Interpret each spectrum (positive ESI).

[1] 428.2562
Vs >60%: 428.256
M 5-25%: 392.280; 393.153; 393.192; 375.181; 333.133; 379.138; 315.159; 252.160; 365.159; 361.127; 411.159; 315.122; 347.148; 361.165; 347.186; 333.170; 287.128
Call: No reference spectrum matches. No confident formula. Losses from the precursor: HCl to 392.280. Eluted at 6.5 min.

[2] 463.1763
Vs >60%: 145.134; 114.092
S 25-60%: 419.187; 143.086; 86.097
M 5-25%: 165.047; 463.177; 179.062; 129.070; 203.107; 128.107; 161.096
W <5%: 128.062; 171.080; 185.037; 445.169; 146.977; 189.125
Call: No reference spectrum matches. No confident formula. Losses from the precursor: CO2 to 419.187. Low-mass fragments fit 145.134 C7H17N2O+, 143.086 C11H11+, 129.070 C10H9+, 128.107 C7H14NO+, 114.092 C6H12NO+, 86.097 C5H12N+. Possible markers: 86.097 (leucine or isoleucine immonium). Eluted at 6.5 min.

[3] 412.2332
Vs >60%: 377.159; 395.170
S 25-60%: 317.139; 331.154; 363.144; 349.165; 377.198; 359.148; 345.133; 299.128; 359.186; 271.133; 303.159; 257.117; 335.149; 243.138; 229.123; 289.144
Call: Ion C21H34NO7+, likely [M+NH4]+ of C21H30O7; structure open. Eluted at 6.7 min.

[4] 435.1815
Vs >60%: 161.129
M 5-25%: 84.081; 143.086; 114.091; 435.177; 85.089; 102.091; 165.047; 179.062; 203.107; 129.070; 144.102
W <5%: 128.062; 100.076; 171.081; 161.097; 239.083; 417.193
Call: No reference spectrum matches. No confident formula. Low-mass fragments fit 161.129 C7H17N2O2+, 144.102 C7H14NO2+, 143.086 C11H11+, 129.070 C10H9+, 114.091 C6H12NO+, 102.091 C5H12NO+, 84.081 C5H10N+. Possible markers: 84.081 (lysine or pipecolate immonium). Eluted at 6.7 min.

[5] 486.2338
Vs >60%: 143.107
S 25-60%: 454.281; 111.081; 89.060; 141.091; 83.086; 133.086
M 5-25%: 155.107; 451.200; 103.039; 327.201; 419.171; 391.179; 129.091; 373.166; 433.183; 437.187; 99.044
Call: Ion C23H36NO10+, likely [M+NH4]+ of C23H32O10; structure open. This scan alone may not settle the call. Eluted at 6.7 min.
Annotated peaks: 419.171 = C22H27O8+ (CH9NO2 lost); 373.166 = C21H25O6+; 327.201 = C14H31O8+; 155.107 = C9H15O2+; 143.107 = C8H15O2+; 141.091 = C8H13O2+; 133.086 = C6H13O3+; 129.091 = C7H13O2+; 111.081 = C7H11O+; 103.039 = C4H7O3+; 99.044 = C5H7O2+; 89.060 = C4H9O2+; 83.086 = C6H11+

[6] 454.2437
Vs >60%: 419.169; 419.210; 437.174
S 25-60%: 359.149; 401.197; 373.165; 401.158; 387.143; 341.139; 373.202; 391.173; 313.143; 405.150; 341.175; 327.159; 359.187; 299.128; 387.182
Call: Ion C23H36NO8+, likely [M+NH4]+ of C23H32O8; structure open. Eluted at 6.7 min.

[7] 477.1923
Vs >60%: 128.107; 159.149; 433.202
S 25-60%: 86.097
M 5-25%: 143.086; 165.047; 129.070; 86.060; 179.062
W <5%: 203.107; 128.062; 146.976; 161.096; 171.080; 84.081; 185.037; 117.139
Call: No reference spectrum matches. Candidate ion formulas, none certain: C22H35Cl2N2O5+ 0.08. Losses from the precursor: CO2 to 433.202. Low-mass fragments fit 159.149 C8H19N2O+, 143.086 C11H11+, 129.070 C10H9+, 128.107 C7H14NO+, 86.097 C5H12N+, 86.060 C4H8NO+. Possible markers: 86.097 (leucine or isoleucine immonium). Eluted at 6.7 min.

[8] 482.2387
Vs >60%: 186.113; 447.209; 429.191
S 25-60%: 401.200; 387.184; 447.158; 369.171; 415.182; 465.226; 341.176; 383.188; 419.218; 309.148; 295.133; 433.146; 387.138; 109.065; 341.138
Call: The ion is C24H36NO9+. This scan alone may not settle the call. Eluted at 6.8 min.

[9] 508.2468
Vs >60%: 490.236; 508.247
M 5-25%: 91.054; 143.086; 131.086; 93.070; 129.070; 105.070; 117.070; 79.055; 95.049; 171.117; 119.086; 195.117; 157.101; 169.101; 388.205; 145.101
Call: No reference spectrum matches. Candidate ion formulas, none certain: C27H39ClNO6+ 0.12. Losses from the precursor: H2O to 490.236. Low-mass fragments fit 171.117 C13H15+, 169.101 C13H13+, 157.101 C12H13+, 145.101 C11H13+, 143.086 C11H11+, 131.086 C10H11+, 129.070 C10H9+, 119.086 C9H11+, 117.070 C9H9+, 105.070 C8H9+, 95.049 C6H7O+, 93.070 C7H9+, 91.054 C7H7+, 79.055 C6H7+. Eluted at 6.8 min.

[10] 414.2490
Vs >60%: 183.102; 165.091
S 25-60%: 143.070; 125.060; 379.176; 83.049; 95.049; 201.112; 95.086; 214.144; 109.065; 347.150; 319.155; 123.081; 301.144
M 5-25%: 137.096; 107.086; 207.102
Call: Ion C21H36NO7+, likely [M+H]+ of C21H35NO7; structure open. Eluted at 6.8 min.
Annotated peaks: 319.155 = C18H23O5+ (C3H13NO2 lost); 301.144 = C18H21O4+; 214.144 = C11H20NO3+; 207.102 = C12H15O3+; 201.112 = C10H17O4+; 183.102 = C10H15O3+; 165.091 = C10H13O2+; 143.070 = C7H11O3+; 137.096 = C9H13O+; 125.060 = C7H9O2+; 123.081 = C8H11O+; 109.065 = C7H9O+; 107.086 = C8H11+; 95.086 = C7H11+; 95.049 = C6H7O+; 83.049 = C5H7O+

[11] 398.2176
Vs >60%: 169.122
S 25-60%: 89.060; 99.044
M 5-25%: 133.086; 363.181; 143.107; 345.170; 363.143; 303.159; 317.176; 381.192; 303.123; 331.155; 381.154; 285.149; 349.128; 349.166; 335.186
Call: Ion C20H32NO7+, likely [M+NH4]+ of C20H28O7; structure open. Eluted at 6.8 min.
Annotated peaks: 381.192 = C20H29O7+ (NH3 lost); 363.181 = C20H27O6+ (H2O + NH3 lost); 349.166 = C19H25O6+ (CH7NO lost); 345.170 = C20H25O5+ (2 H2O + NH3 lost); 335.186 = C19H27O5+ (CH5NO2 lost); 331.155 = C19H23O5+ (CH9NO2 lost); 317.176 = C19H25O4+ (CH7NO3 lost); 303.159 = C18H23O4+ (C2H9NO3 lost); 303.123 = C17H19O5+ (C3H13NO2 lost); 285.149 = C18H21O3+; 169.122 = C10H17O2+; 143.107 = C8H15O2+; 133.086 = C6H13O3+; 99.044 = C5H7O2+; 89.060 = C4H9O2+

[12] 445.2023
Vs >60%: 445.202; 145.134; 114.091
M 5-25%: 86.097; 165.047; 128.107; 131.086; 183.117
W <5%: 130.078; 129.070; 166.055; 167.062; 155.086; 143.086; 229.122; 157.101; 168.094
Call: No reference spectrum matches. No confident formula. Low-mass fragments fit 145.134 C7H17N2O+, 131.086 C10H11+, 128.107 C7H14NO+, 114.091 C6H12NO+, 86.097 C5H12N+. Possible markers: 86.097 (leucine or isoleucine immonium). Eluted at 6.8 min.

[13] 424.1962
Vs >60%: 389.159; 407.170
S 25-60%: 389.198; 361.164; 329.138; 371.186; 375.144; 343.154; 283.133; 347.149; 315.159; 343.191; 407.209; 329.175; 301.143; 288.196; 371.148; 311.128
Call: The ion is C21H30NO8+. Eluted at 6.8 min.
Annotated peaks: 407.170 = C21H27O8+ (NH3 lost); 375.144 = C20H23O7+ (CH7NO lost); 361.164 = C20H25O6+ (CH5NO2 lost); 347.149 = C19H23O6+ (C2H7NO2 lost); 343.154 = C20H23O5+ (CH7NO3 lost); 329.175 = C20H25O4+ (CH5NO4 lost); 329.138 = C19H21O5+ (C2H9NO3 lost); 315.159 = C19H23O4+; 311.128 = C19H19O4+; 301.143 = C18H21O4+; 288.196 = C18H26NO2+; 283.133 = C18H19O3+

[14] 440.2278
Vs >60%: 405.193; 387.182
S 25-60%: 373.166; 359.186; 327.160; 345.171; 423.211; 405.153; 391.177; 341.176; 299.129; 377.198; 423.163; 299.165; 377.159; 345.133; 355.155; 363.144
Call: Ion C22H34NO8+, likely [M+NH4]+ of C22H30O8; structure open. Eluted at 6.8 min.
Annotated peaks: 391.177 = C21H27O7+ (CH7NO lost); 387.182 = C22H27O6+ (2 H2O + NH3 lost); 377.159 = C20H25O7+ (C2H9NO lost); 363.144 = C19H23O7+ (C3H11NO lost); 359.186 = C21H27O5+ (CH7NO3 lost); 355.155 = C21H23O5+ (CH11NO3 lost); 345.171 = C20H25O5+ (C2H9NO3 lost); 345.133 = C19H21O6+ (C3H13NO2 lost); 341.176 = C21H25O4+ (CH9NO4 lost); 327.160 = C20H23O4+; 299.165 = C19H23O3+

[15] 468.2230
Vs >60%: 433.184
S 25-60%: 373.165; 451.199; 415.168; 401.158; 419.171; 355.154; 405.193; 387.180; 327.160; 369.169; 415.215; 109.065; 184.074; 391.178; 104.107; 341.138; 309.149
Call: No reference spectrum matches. No confident formula. Low-mass fragments fit 109.065 C7H9O+, 104.107 C5H14NO+. Possible markers: 104.107 (choline). Eluted at 6.9 min.

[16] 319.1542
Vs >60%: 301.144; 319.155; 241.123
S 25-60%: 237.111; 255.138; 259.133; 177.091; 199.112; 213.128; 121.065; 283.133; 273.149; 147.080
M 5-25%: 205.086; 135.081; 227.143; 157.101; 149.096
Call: Ion C18H23O5+, likely [M+H]+ of C18H22O5; structure open. Eluted at 6.9 min.
Annotated peaks: 319.155 = C18H23O5+ precursor; 301.144 = C18H21O4+ (H2O lost); 283.133 = C18H19O3+ (2 H2O lost); 273.149 = C17H21O3+ (CH2O2 lost); 259.133 = C16H19O3+ (C2H4O2 lost); 255.138 = C17H19O2+ (CH2O2 + H2O lost); 241.123 = C16H17O2+ (C2H6O3 lost); 227.143 = C16H19O+ (C2H4O4 lost); 213.128 = C15H17O+; 205.086 = C12H13O3+; 199.112 = C14H15O+; 177.091 = C11H13O2+; 157.101 = C12H13+; 149.096 = C10H13O+; 147.080 = C10H11O+; 135.081 = C9H11O+; 121.065 = C8H9O+

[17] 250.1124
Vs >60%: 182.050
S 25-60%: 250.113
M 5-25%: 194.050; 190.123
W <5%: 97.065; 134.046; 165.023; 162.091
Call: Likely N-(3-methylbut-2-enyl)-2-methylsulfanyl-7H-purin-6-amine, CSc1nc(NCC=C(C)C)c2[nH]cnc2n1 (C11H15N5S, [M+H]+). Eluted at 7.0 min.
Candidates for C11H15N5S [M+H]+, with the chance of each: N-(3-methylbut-2-enyl)-2-methylsulfanyl-7H-purin-6-amine, CSc1nc(NCC=C(C)C)c2[nH]cnc2n1 0.76; something else 0.24
Annotated peaks: 250.113 = C11H16N5S+ precursor; 194.050 = C7H8N5S+ (*CNc1nc(SC)nc2nc[nH]c12); 182.050 = C6H8N5S+ (*Nc1nc(SC)nc2nc[nH]c12)

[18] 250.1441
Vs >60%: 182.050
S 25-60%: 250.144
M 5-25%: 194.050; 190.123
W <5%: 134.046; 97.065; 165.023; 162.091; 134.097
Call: The ion is C14H20NO3+. This scan alone may not settle the call. Some main peaks are unassigned, so the spectrum may be mixed. Eluted at 7.0 min.

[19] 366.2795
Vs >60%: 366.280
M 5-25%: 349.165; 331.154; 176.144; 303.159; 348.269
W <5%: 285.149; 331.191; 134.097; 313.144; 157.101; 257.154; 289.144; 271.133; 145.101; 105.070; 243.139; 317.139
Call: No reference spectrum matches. No confident formula. Losses from the precursor: H2O to 348.269. Low-mass fragments fit 157.101 C12H13+, 145.101 C11H13+, 134.097 C9H12N+, 105.070 C8H9+. Eluted at 7.1 min.

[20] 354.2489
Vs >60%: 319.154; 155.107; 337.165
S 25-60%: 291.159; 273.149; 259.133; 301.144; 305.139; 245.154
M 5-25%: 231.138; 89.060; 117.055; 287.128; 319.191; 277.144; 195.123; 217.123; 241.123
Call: Ion C16H36NO7+, likely [M+NH4]+ of C16H32O7; structure open. Some main peaks are unassigned, so the spectrum may be mixed. Eluted at 7.1 min.

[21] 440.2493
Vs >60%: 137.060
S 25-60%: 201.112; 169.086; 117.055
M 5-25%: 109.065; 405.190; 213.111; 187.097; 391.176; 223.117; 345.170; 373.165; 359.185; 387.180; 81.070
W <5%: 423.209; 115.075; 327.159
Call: Best ion formula, uncertain: C19H38NO10+. Eluted at 7.2 min.
Annotated peaks: 223.117 = C9H19O6+; 213.111 = C11H17O4+; 201.112 = C10H17O4+; 187.097 = C9H15O4+; 169.086 = C9H13O3+; 137.060 = C8H9O2+; 117.055 = C5H9O3+; 115.075 = C6H11O2+; 109.065 = C7H9O+; 81.070 = C6H9+

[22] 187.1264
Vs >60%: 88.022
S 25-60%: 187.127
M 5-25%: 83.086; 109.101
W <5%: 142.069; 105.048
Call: Likely 3-cyclohexyl-1,1-dimethylthiourea, CN(C)C(=S)NC1CCCCC1 (C9H18N2S, [M+H]+). Eluted at 7.2 min.
Candidates for C9H18N2S [M+H]+, with the chance of each: 3-cyclohexyl-1,1-dimethylthiourea, CN(C)C(=S)NC1CCCCC1 0.75; something else 0.25
Annotated peaks: 187.127 = C9H19N2S+ precursor; 142.069 = C7H12NS+ (C2H7N lost); 109.101 = C8H13+ (CH6N2S lost); 88.022 = C3H6NS+ (C6H13N lost); 83.086 = C6H11+ (*C1CCCCC1)

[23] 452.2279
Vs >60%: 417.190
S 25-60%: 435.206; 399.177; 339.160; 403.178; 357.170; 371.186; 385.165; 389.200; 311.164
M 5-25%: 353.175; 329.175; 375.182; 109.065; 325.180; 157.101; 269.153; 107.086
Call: Ion C23H34NO8+, likely [M+NH4]+ of C23H30O8; structure open. Eluted at 7.3 min.
Annotated peaks: 385.165 = C22H25O6+ (CH9NO2 lost); 371.186 = C22H27O5+ (CH7NO3 lost); 357.170 = C21H25O5+ (C2H9NO3 lost); 353.175 = C22H25O4+ (CH9NO4 lost); 339.160 = C21H23O4+; 329.175 = C20H25O4+; 325.180 = C21H25O3+; 311.164 = C20H23O3+; 269.153 = C18H21O2+; 157.101 = C12H13+; 109.065 = C7H9O+; 107.086 = C8H11+

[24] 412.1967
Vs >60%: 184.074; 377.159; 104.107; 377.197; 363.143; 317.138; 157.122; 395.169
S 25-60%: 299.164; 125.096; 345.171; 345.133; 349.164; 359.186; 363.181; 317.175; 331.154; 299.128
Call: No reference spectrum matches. No confident formula. Losses from the precursor: NH3 to 395.169. Low-mass fragments fit 157.122 C9H17O2+, 125.096 C8H13O+, 104.107 C5H14NO+. Possible markers: 104.107 (choline). Eluted at 7.3 min.

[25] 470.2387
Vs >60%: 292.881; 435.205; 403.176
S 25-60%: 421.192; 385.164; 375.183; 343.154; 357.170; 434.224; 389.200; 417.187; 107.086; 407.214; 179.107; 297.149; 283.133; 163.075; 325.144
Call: The ion is C23H36NO9+. Eluted at 7.3 min.
Annotated peaks: 403.176 = C22H27O7+ (CH9NO2 lost); 385.164 = C22H25O6+ (CH11NO3 lost); 357.170 = C21H25O5+; 343.154 = C20H23O5+; 325.144 = C20H21O4+; 179.107 = C11H15O2+; 163.075 = C10H11O2+; 107.086 = C8H11+

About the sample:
Source given for the study: Ocean Environmental Samples
Acquired on: Q Exactive
Study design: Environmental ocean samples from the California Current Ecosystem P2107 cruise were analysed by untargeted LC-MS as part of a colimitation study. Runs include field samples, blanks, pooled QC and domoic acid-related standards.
Method: Q Exactive
Title: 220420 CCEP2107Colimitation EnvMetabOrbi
